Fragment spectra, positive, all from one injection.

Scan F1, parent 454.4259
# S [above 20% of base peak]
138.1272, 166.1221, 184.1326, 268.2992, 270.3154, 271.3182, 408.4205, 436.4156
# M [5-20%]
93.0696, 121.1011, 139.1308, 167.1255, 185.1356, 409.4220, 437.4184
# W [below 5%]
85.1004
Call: Precursor loses H2O to 436.4156, CH2O2 to 408.4205. Main product ions: 270.3154 C18H40N+, 166.1221 C10H16NO+, 138.1272 C9H16N+. Tentatively 10-(octadecylamino)-10-oxodecanoic acid, CCCCCCCCCCCCCCCCCCNC(=O)CCCCCCCCC(=O)O or a related isomer (C28H55NO3, [M+H]+). RT = 9.2 min.
Candidates for C28H55NO3 [M+H]+, with the chance of each: 10-(octadecylamino)-10-oxodecanoic acid, CCCCCCCCCCCCCCCCCCNC(=O)CCCCCCCCC(=O)O 0.69; none of these 0.31

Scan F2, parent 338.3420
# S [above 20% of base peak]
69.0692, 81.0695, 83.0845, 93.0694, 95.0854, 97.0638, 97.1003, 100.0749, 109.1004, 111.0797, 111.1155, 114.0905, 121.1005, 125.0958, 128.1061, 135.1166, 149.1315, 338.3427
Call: Fragments: 135.1166 C10H15+, 121.1005 C9H13+, 100.0749 C5H10NO+, 97.1003 C7H13+, 95.0854 C7H11+, 83.0845 C6H11+. Likely formula C22H43NO ([M+H]+, ion C22H44NO+). RT = 9.2 min

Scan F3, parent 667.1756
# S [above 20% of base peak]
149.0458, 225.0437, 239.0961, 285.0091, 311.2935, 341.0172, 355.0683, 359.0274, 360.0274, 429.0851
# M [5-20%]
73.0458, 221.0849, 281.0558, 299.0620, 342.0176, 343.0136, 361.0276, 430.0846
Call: Likely siloxane background ion. RT = 9.5 min

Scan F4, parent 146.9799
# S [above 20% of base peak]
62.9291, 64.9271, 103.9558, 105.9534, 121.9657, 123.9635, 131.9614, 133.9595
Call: Likely inorganic or metal-containing ion. RT = 9.5 min

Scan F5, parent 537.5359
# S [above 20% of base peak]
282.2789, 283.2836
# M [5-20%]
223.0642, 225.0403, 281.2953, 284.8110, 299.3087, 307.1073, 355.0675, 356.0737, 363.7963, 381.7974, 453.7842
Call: Tentatively N-[2-(hexadecanoylamino)ethyl]hexadecanamide, CCCCCCCCCCCCCCCC(=O)NCCNC(=O)CCCCCCCCCCCCCCC or a related isomer (C34H68N2O2, [M+H]+). This scan alone may not settle the call. RT = 9.5 min.
Candidates for C34H68N2O2 [M+H]+, with the chance of each: N-[2-(hexadecanoylamino)ethyl]hexadecanamide, CCCCCCCCCCCCCCCC(=O)NCCNC(=O)CCCCCCCCCCCCCCC 0.68; none of these 0.32

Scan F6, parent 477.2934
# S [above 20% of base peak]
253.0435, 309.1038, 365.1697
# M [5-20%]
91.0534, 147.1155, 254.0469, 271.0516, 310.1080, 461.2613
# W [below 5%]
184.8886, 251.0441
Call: Small ions: 91.0534 C7H7+. Ranked ion formulas (unconfirmed): C24H42N2NaO6+ (56% of fragment height). RT = 9.7 min

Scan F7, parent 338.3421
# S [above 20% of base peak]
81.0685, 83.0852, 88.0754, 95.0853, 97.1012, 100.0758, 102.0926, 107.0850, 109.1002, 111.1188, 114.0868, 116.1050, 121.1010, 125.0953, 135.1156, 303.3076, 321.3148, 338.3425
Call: Precursor loses NH3 to 321.3148. Fragment formulas: 121.1010 C9H13+, 100.0758 C5H10NO+, 97.1012 C7H13+. Probably FA 22:1 amide, C22H43NO, as [M+H]+. RT = 9.7 min

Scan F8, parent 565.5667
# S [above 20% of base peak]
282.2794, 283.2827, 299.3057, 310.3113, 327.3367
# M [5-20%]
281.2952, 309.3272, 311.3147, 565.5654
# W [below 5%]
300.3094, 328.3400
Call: Fragment formulas: 310.3113 C20H40NO+, 299.3057 C18H39N2O+, 282.2794 C18H36NO+. Likely N-[2-(hexadecanoylamino)ethyl]octadecanamide, CCCCCCCCCCCCCCCCCC(=O)NCCNC(=O)CCCCCCCCCCCCCCC or a close isomer (C36H72N2O2, [M+H]+). Likely class: Fatty Acyls. RT = 9.8 min.
Candidates for C36H72N2O2 [M+H]+, with the chance of each: N-[2-(hexadecanoylamino)ethyl]octadecanamide, CCCCCCCCCCCCCCCCCC(=O)NCCNC(=O)CCCCCCCCCCCCCCC 0.73; none of these 0.27

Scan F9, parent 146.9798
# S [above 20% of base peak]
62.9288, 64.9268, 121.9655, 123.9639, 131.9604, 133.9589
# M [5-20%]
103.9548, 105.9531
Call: Likely inorganic or metal-containing ion. RT = 10.0 min

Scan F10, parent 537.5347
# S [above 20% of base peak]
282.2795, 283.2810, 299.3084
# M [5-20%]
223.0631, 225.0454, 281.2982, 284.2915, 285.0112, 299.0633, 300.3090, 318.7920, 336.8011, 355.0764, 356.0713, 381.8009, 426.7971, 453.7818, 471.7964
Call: Tentatively N-[2-(hexadecanoylamino)ethyl]hexadecanamide, CCCCCCCCCCCCCCCC(=O)NCCNC(=O)CCCCCCCCCCCCCCC or a related isomer (C34H68N2O2, [M+H]+). RT = 10.1 min.
Candidates for C34H68N2O2 [M+H]+, with the chance of each: N-[2-(hexadecanoylamino)ethyl]hexadecanamide, CCCCCCCCCCCCCCCC(=O)NCCNC(=O)CCCCCCCCCCCCCCC 0.63; none of these 0.37

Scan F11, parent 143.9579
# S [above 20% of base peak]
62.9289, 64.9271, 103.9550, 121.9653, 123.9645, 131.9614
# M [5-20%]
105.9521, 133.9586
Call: Likely inorganic or metal-containing ion. RT = 10.2 min

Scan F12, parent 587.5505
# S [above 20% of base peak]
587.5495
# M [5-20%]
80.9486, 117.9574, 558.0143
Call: Likely inorganic or metal-containing ion. This scan alone may not settle the call. RT = 10.3 min

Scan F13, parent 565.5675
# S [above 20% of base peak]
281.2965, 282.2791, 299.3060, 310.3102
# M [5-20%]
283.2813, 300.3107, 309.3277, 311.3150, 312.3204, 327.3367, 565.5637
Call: Assigned ions: 310.3102 C20H40NO+, 299.3060 C18H39N2O+, 282.2791 C18H36NO+. Likely N-[2-(hexadecanoylamino)ethyl]octadecanamide, CCCCCCCCCCCCCCCCCC(=O)NCCNC(=O)CCCCCCCCCCCCCCC or a close isomer (C36H72N2O2, [M+H]+). RT = 10.3 min.
Candidates for C36H72N2O2 [M+H]+, with the chance of each: N-[2-(hexadecanoylamino)ethyl]octadecanamide, CCCCCCCCCCCCCCCCCC(=O)NCCNC(=O)CCCCCCCCCCCCCCC 0.73; none of these 0.27

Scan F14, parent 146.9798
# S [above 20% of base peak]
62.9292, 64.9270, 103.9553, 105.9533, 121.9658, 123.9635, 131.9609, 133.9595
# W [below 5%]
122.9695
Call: Likely inorganic or metal-containing ion. RT = 10.6 min

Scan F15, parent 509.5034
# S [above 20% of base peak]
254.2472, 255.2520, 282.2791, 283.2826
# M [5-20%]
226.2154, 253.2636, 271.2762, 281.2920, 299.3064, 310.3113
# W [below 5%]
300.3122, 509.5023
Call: Assigned ions: 299.3064 C18H39N2O+, 282.2791 C18H36NO+, 254.2472 C16H32NO+, 253.2636 C16H33N2+. Tentatively N-[2-(tetradecanoylamino)ethyl]hexadecanamide, CCCCCCCCCCCCCCCC(=O)NCCNC(=O)CCCCCCCCCCCCC or a related isomer (C32H64N2O2, [M+H]+). RT = 10.6 min.
Candidates for C32H64N2O2 [M+H]+, with the chance of each: N-[2-(tetradecanoylamino)ethyl]hexadecanamide, CCCCCCCCCCCCCCCC(=O)NCCNC(=O)CCCCCCCCCCCCC 0.50; none of these 0.50

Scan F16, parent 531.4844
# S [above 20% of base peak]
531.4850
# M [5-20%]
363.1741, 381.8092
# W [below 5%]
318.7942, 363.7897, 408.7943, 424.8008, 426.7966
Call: The ion is C32H64N2NaO2+. This ion alone may not settle the call. RT = 10.6 min

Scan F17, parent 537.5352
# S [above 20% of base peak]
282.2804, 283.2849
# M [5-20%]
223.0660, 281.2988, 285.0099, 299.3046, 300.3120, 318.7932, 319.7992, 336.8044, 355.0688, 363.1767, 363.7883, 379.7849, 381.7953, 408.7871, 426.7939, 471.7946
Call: The ion is C34H69N2O2+. RT = 10.6 min

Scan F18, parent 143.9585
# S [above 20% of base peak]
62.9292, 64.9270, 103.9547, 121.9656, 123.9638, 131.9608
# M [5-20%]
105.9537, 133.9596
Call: Likely inorganic or metal-containing ion. RT = 10.8 min

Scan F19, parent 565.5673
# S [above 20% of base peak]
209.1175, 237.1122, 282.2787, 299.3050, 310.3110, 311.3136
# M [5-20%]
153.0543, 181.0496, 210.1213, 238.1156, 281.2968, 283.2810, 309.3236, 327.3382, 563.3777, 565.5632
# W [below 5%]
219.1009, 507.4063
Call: Peaks explained: 310.3110 C20H40NO+, 282.2787 C18H36NO+. Likely N-[2-(hexadecanoylamino)ethyl]octadecanamide, CCCCCCCCCCCCCCCCCC(=O)NCCNC(=O)CCCCCCCCCCCCCCC or a close isomer (C36H72N2O2, [M+H]+). RT = 10.9 min

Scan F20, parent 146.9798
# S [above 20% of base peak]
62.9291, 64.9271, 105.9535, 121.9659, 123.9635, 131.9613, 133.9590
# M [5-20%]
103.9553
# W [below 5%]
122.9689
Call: Likely inorganic or metal-containing ion. RT = 11.1 min

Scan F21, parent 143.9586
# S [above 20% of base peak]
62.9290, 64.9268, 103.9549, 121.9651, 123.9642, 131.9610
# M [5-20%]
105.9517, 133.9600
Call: Likely inorganic or metal-containing ion. RT = 11.1 min

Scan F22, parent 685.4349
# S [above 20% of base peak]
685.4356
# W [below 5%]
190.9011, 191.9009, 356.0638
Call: Likely siloxane background ion. This scan alone may not settle the call. RT = 11.2 min

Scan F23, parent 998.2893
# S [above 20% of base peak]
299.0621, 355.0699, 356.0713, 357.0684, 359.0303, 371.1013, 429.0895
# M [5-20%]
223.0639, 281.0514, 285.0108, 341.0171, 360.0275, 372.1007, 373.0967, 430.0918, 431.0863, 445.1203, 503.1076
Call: Likely siloxane background ion. RT = 11.4 min

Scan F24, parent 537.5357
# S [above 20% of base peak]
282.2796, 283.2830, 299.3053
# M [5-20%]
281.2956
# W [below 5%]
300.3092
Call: Peaks explained: 299.3053 C18H39N2O+, 282.2796 C18H36NO+, 281.2956 C18H37N2+. Tentatively N-[2-(hexadecanoylamino)ethyl]hexadecanamide, CCCCCCCCCCCCCCCC(=O)NCCNC(=O)CCCCCCCCCCCCCCC or a related isomer (C34H68N2O2, [M+H]+). RT = 11.4 min.
Candidates for C34H68N2O2 [M+H]+, with the chance of each: N-[2-(hexadecanoylamino)ethyl]hexadecanamide, CCCCCCCCCCCCCCCC(=O)NCCNC(=O)CCCCCCCCCCCCCCC 0.68; none of these 0.32

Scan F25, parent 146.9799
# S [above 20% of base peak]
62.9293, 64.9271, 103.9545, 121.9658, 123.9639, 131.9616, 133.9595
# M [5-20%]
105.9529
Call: Likely inorganic or metal-containing ion. RT = 11.6 min

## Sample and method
Organism or sample type: Acinonyx jubatus
Acquired on: maXis
Preparation in this study: Dried stool extracted with 50% methanol, homogenized, centrifuged; UHPLC Kinetex C18 with water/acetonitrile 0.1% formic acid gradient; maXis Q-TOF, positive ESI, data-dependent MS/MS.
Title: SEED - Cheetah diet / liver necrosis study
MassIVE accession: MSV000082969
